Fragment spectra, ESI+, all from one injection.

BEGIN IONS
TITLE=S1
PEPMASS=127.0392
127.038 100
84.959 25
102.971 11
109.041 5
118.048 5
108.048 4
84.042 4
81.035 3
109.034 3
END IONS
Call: Tentative composition C6H7O3+. RT = 35 s

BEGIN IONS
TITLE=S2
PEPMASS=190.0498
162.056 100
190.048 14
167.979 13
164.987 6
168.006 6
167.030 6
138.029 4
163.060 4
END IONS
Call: [M+H]+ of C10H7NO3; best candidate, uncertain: Kynurenic acid, O=C(O)c1cc(=O)c2ccccc2[nH]1. This scan alone may not settle the call. (p = 0.68). RT = 90 s.
Possible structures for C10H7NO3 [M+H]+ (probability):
Kynurenic acid, O=C(O)c1cc(=O)c2ccccc2[nH]1 68%
other 32%
Assigned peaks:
162.056 = C9H8NO2+ loss of CO
190.048 = precursor

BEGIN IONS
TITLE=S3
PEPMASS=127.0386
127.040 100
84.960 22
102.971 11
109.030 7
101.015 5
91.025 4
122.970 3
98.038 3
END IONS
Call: Tentative composition C6H7O3+. This scan alone may not settle the call. RT = 108 s

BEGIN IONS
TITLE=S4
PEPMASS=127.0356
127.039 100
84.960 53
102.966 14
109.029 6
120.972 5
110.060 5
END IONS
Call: Reads as inorganic or metal-containing ion. (p = 0.80). RT = 100 s

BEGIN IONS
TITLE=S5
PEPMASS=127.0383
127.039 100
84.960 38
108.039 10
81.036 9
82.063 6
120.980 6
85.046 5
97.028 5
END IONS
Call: Reads as inorganic or metal-containing ion. This scan alone may not settle the call. (p = 0.76). RT = 102 s

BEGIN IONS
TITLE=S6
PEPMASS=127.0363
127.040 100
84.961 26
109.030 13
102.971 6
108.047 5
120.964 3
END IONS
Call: Reads as inorganic or metal-containing ion. This scan alone may not settle the call. (p = 0.70). RT = 107 s

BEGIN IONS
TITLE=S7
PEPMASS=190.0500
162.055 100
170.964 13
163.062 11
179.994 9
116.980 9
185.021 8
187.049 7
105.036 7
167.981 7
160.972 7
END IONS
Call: C10H8NO3+; most likely C10H7NO3 as [M+H]+. No structure assigned. This scan alone may not settle the call. (p = 0.80). RT = 89 s.
Possible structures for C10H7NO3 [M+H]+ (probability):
Kynurenic acid, O=C(O)c1cc(=O)c2ccccc2[nH]1 12%
other 88%
Assigned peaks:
162.055 = C9H8NO2+ loss of CO

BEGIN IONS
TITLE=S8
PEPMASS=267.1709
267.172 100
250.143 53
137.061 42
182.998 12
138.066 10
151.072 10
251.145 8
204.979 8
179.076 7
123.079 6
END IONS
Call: C14H23N2O3+; most likely C14H22N2O3 as [M+H]+. No structure assigned. This scan alone may not settle the call. (p = 0.84). RT = 59 s.
Possible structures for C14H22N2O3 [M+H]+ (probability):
COc1cc(CCC(=O)NCCCCN)ccc1O 12%
N-(5-aminopentyl)-3-(3,4-dihydroxyphenyl)propanamide, NCCCCCNC(=O)CCc1ccc(O)c(O)c1 3%
other 85%
Assigned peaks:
123.079 = C8H11O+
137.061 = C8H9O2+
250.143 = C14H20NO3+ loss of NH3
267.172 = precursor

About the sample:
Source: Homo sapiens
Instrument: impact
Sample: method: C18 reverse phase, ESI positive, Maxis Impact HD; extract: ethanol-water (9:1); clinical group: healthy; material: feces; time: day 0
Dataset: Malawi Legume Study
Keywords: Stool, metabolomics
MassIVE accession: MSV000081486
